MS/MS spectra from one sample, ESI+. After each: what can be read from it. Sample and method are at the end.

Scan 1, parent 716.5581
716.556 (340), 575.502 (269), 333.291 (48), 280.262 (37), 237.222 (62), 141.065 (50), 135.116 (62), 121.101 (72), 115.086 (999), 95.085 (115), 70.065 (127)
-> Fragments with one fitting formula: 135.116 C10H15+, 121.101 C9H13+, 115.086 C5H11N2O+, 95.085 C7H11+, 70.065 C4H8N+. Tentative formulas, best first: C42H74N3O6+ (score 0.22, explains 93%). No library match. Retention time: 19.9 min.

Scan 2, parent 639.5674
639.565 (716, C38H75N2O5+ (precursor)), 352.286 (44, C21H38NO3+), 115.086 (999, C5H11N2O+), 70.065 (258, C4H8N+)
-> Ion C38H75N2O5+, likely [M+H]+ of C38H74N2O5; structure open. Class: Carboxylic acids and derivatives. Retention time: 19.8 min.
Structure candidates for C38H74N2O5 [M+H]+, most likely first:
  CCCCCCCCCCCCCCCCC(=O)OC(CCCCCCCCCCCCC)CC(=O)NC(CCCN)C(=O)O (in silico), p=8%
  CCCCCCCCCCCCCCCCC(=O)OC(CCCCCCCC)CCCCCCC(=O)NC(CCCN)C(=O)O, p=3%
  CC(C)CCCCCCCCCCCCCC(=O)OC(CCCCCCCCCCC(C)C)CC(=O)NC(CCCN)C(=O)O (in silico), p=3%
  something else, p=86%

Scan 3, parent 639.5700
639.565 (794, C38H75N2O5+ (precursor)), 496.442 (111), 352.282 (49, C21H38NO3+), 115.086 (999, C5H11N2O+), 95.086 (50, C7H11+), 70.065 (264, C4H8N+)
-> [M+H]+ of C38H74N2O5; a weak lead is 5-amino-2-(9-dodecanoyloxyhenicosanoylamino)pentanoic acid, CCCCCCCCCCCCC(CCCCCCCC(=O)NC(CCCN)C(=O)O)OC(=O)CCCCCCCCCCC or something close to it. Class: Carboxylic acids and derivatives. Retention time: 19.8 min.
Structure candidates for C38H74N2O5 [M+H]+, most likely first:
  5-amino-2-(9-undecanoyloxydocosanoylamino)pentanoic acid, CCCCCCCCCCCCCC(CCCCCCCC(=O)NC(CCCN)C(=O)O)OC(=O)CCCCCCCCCC, p=7%
  5-amino-2-(9-tridecanoyloxyicosanoylamino)pentanoic acid, CCCCCCCCCCCCC(=O)OC(CCCCCCCCCCC)CCCCCCCC(=O)NC(CCCN)C(=O)O, p=6%
  5-amino-2-(9-dodecanoyloxyhenicosanoylamino)pentanoic acid, CCCCCCCCCCCCC(CCCCCCCC(=O)NC(CCCN)C(=O)O)OC(=O)CCCCCCCCCCC, p=6%
  5-amino-2-(9-decanoyloxytricosanoylamino)pentanoic acid, CCCCCCCCCCCCCCC(CCCCCCCC(=O)NC(CCCN)C(=O)O)OC(=O)CCCCCCCCC, p=5%
  something else, p=76%

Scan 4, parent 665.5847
665.580 (682, C40H77N2O5+ (precursor)), 522.458 (43), 378.302 (47, C23H40NO3+), 115.086 (999, C5H11N2O+), 109.101 (32), 70.065 (267, C4H8N+)
-> [M+H]+ of C40H76N2O5; a weak lead is CCCCCCCCCC=CCCCCCCCCCC(=O)OC(CCCCCC)CCCCCCC(=O)NC(CCCN)C(=O)O or something close to it. Class: Carboxylic acids and derivatives. Retention time: 20.0 min.

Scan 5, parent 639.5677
639.566 (701, C38H75N2O5+ (precursor)), 352.288 (52), 115.086 (999, C5H11N2O+), 95.085 (47, C7H11+), 70.065 (274, C4H8N+)
-> Ion C38H75N2O5+, likely [M+H]+ of C38H74N2O5; structure open. Class: Carboxylic acids and derivatives. Retention time: 19.7 min.
Structure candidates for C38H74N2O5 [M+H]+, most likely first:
  CCCCCCCCCCCCCCCCC(=O)OC(CCCCCCCCCCCCC)CC(=O)NC(CCCN)C(=O)O (in silico), p=8%
  CCCCCCCCCCCCCCCCC(=O)OC(CCCCCCCC)CCCCCCC(=O)NC(CCCN)C(=O)O, p=3%
  CC(C)CCCCCCCCCCCCCC(=O)OC(CCCCCCCCCCC(C)C)CC(=O)NC(CCCN)C(=O)O (in silico), p=3%
  something else, p=86%

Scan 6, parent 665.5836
665.580 (630, C40H77N2O5+ (precursor)), 378.298 (37), 366.299 (37), 159.077 (57, C6H11N2O3+), 133.097 (73, C5H13N2O2+), 115.086 (999, C5H11N2O+), 109.100 (32), 95.085 (34), 70.065 (234, C4H8N+)
-> [M+H]+ of C40H76N2O5; a weak lead is CCCCCCCCCC=CCCCCCCCCCC(=O)OC(CCCCCC)CCCCCCC(=O)NC(CCCN)C(=O)O or something close to it. Class: Carboxylic acids and derivatives. Retention time: 19.8 min.

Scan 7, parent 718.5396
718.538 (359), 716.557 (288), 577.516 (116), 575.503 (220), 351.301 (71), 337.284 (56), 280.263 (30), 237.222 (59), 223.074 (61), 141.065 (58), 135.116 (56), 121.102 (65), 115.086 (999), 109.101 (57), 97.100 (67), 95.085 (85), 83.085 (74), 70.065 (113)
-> Composition C39H77NO8P+; not identified further. This scan alone may not settle the call. Some main peaks are unassigned, so the spectrum may be mixed. Retention time: 19.8 min.

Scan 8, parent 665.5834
665.580 (719, C40H77N2O5+ (precursor)), 378.298 (38), 366.300 (41, C22H40NO3+), 159.076 (36), 133.097 (87, C5H13N2O2+), 115.086 (999, C5H11N2O+), 83.085 (42, C6H11+), 70.065 (238, C4H8N+)
-> [M+H]+ of C40H76N2O5; a weak lead is CCCCCCCCCC=CCCCCCCCCCC(=O)OC(CCCCCC)CCCCCCC(=O)NC(CCCN)C(=O)O or something close to it. Class: Carboxylic acids and derivatives. Retention time: 20.0 min.

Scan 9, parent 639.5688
639.565 (504, C38H75N2O5+ (precursor)), 496.444 (114), 352.285 (37), 133.097 (75, C5H13N2O2+), 115.086 (999, C5H11N2O+), 109.100 (39), 95.085 (43, C7H11+), 83.085 (36), 70.065 (302, C4H8N+)
-> Ion C38H75N2O5+, likely [M+H]+ of C38H74N2O5; structure open. Class: Carboxylic acids and derivatives. Retention time: 19.9 min.
Structure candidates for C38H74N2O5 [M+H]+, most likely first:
  CCCCCCCCCCCCCCCCC(=O)OC(CCCCCCCCCCCCC)CC(=O)NC(CCCN)C(=O)O (in silico), p=8%
  CCCCCCCCCCCCCCCCC(=O)OC(CCCCCCCC)CCCCCCC(=O)NC(CCCN)C(=O)O, p=3%
  CC(C)CCCCCCCCCCCCCC(=O)OC(CCCCCCCCCCC(C)C)CC(=O)NC(CCCN)C(=O)O (in silico), p=3%
  something else, p=86%

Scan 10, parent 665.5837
665.580 (608, C40H77N2O5+ (precursor)), 377.317 (43, C23H41N2O2+), 159.076 (32), 115.086 (999, C5H11N2O+), 95.085 (39), 70.065 (226, C4H8N+)
-> [M+H]+ of C40H76N2O5; a weak lead is CCCCCCCCCC=CCCCCCCCCCC(=O)OC(CCCCCC)CCCCCCC(=O)NC(CCCN)C(=O)O or something close to it. Class: Carboxylic acids and derivatives. Retention time: 20.0 min.

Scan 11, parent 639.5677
639.566 (793, C38H75N2O5+ (precursor)), 496.445 (243), 352.285 (49, C21H38NO3+), 115.086 (999, C5H11N2O+), 70.065 (252, C4H8N+)
-> [M+H]+ of C38H74N2O5; a weak lead is 5-amino-2-(9-dodecanoyloxyhenicosanoylamino)pentanoic acid, CCCCCCCCCCCCC(CCCCCCCC(=O)NC(CCCN)C(=O)O)OC(=O)CCCCCCCCCCC or something close to it. Class: Carboxylic acids and derivatives. Retention time: 20.1 min.
Structure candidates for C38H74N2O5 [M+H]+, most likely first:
  5-amino-2-(9-undecanoyloxydocosanoylamino)pentanoic acid, CCCCCCCCCCCCCC(CCCCCCCC(=O)NC(CCCN)C(=O)O)OC(=O)CCCCCCCCCC, p=7%
  5-amino-2-(9-tridecanoyloxyicosanoylamino)pentanoic acid, CCCCCCCCCCCCC(=O)OC(CCCCCCCCCCC)CCCCCCCC(=O)NC(CCCN)C(=O)O, p=6%
  5-amino-2-(9-dodecanoyloxyhenicosanoylamino)pentanoic acid, CCCCCCCCCCCCC(CCCCCCCC(=O)NC(CCCN)C(=O)O)OC(=O)CCCCCCCCCCC, p=6%
  5-amino-2-(9-decanoyloxytricosanoylamino)pentanoic acid, CCCCCCCCCCCCCCC(CCCCCCCC(=O)NC(CCCN)C(=O)O)OC(=O)CCCCCCCCC, p=5%
  something else, p=76%

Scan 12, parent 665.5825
665.581 (675, C40H77N2O5+ (precursor)), 378.302 (43), 254.249 (37), 133.097 (73, C5H13N2O2+), 115.086 (999, C5H11N2O+), 95.085 (33), 70.065 (217, C4H8N+)
-> [M+H]+ of C40H76N2O5; a weak lead is CCCCCCCCCC=CCCCCCCCCCC(=O)OC(CCCCCC)CCCCCCC(=O)NC(CCCN)C(=O)O or something close to it. Class: Carboxylic acids and derivatives. Retention time: 19.7 min.

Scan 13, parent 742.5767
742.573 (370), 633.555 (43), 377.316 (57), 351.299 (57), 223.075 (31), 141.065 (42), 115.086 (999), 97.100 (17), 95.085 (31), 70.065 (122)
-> Fragments with one fitting formula: 115.086 C5H11N2O+, 70.065 C4H8N+. No formula scored well. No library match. Retention time: 19.8 min.

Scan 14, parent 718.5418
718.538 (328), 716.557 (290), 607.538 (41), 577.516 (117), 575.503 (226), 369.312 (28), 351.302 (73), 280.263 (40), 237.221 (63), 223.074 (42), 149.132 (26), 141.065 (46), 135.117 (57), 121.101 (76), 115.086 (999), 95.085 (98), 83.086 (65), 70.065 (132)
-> Composition C39H77NO8P+; not identified further. This scan alone may not settle the call. Some main peaks are unassigned, so the spectrum may be mixed. Retention time: 19.8 min.

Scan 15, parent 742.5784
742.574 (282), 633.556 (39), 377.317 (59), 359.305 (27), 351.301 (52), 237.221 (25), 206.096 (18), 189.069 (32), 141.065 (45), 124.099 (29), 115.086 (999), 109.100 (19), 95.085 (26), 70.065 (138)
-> Fragments with one fitting formula: 115.086 C5H11N2O+, 70.065 C4H8N+. No formula scored well. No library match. Retention time: 20.0 min.

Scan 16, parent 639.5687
639.565 (696, C38H75N2O5+ (precursor)), 496.443 (186), 352.283 (50, C21H38NO3+), 115.086 (999, C5H11N2O+), 95.085 (63, C7H11+), 70.065 (260, C4H8N+)
-> [M+H]+ of C38H74N2O5; a weak lead is 5-amino-2-(9-dodecanoyloxyhenicosanoylamino)pentanoic acid, CCCCCCCCCCCCC(CCCCCCCC(=O)NC(CCCN)C(=O)O)OC(=O)CCCCCCCCCCC or something close to it. Class: Carboxylic acids and derivatives. Retention time: 20.0 min.
Structure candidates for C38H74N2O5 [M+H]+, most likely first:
  5-amino-2-(9-undecanoyloxydocosanoylamino)pentanoic acid, CCCCCCCCCCCCCC(CCCCCCCC(=O)NC(CCCN)C(=O)O)OC(=O)CCCCCCCCCC, p=7%
  5-amino-2-(9-tridecanoyloxyicosanoylamino)pentanoic acid, CCCCCCCCCCCCC(=O)OC(CCCCCCCCCCC)CCCCCCCC(=O)NC(CCCN)C(=O)O, p=6%
  5-amino-2-(9-dodecanoyloxyhenicosanoylamino)pentanoic acid, CCCCCCCCCCCCC(CCCCCCCC(=O)NC(CCCN)C(=O)O)OC(=O)CCCCCCCCCCC, p=6%
  5-amino-2-(9-decanoyloxytricosanoylamino)pentanoic acid, CCCCCCCCCCCCCCC(CCCCCCCC(=O)NC(CCCN)C(=O)O)OC(=O)CCCCCCCCC, p=5%
  something else, p=76%

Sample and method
Sample origin: Vibrio
Instrument: impact II
Medium: agar
Extract: Wet
Strain: Of-T7-21
Project: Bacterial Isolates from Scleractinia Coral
